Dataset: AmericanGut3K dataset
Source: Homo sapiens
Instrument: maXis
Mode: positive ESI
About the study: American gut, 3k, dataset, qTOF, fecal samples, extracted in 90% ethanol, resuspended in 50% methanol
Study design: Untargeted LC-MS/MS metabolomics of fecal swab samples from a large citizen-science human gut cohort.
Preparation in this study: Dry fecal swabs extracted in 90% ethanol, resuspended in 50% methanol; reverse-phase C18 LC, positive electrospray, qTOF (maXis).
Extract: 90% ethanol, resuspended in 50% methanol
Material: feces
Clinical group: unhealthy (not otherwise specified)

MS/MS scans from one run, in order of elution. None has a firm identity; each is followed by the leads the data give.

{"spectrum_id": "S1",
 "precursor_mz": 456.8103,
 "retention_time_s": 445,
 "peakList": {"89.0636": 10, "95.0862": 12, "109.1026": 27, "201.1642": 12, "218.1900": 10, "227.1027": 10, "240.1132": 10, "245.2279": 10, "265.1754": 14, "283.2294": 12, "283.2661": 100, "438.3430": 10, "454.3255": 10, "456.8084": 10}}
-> By mass alone: 95.0862 C7H11+.

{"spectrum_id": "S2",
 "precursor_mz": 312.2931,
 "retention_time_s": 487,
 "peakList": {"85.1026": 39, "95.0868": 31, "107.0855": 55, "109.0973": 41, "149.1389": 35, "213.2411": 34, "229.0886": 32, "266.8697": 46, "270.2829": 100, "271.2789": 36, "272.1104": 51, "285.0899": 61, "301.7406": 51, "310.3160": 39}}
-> Precursor loses C2H2O to 270.2829. By mass alone: 107.0855 C8H11+.

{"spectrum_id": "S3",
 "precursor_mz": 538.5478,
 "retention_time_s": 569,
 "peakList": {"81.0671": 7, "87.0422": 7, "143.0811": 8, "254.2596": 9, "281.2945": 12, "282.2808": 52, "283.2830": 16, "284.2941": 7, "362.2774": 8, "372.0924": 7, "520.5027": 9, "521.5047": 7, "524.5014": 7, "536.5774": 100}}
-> By mass alone: 143.0811 C6H11N2O2+.

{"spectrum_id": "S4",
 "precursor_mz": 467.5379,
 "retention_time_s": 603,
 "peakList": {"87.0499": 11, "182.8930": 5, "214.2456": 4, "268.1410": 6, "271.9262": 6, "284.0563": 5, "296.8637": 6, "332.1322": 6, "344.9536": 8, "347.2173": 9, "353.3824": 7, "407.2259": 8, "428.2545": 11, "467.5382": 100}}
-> Best ion formula, uncertain: C32H68N+. What was isolated is the M+1 isotope of that ion.
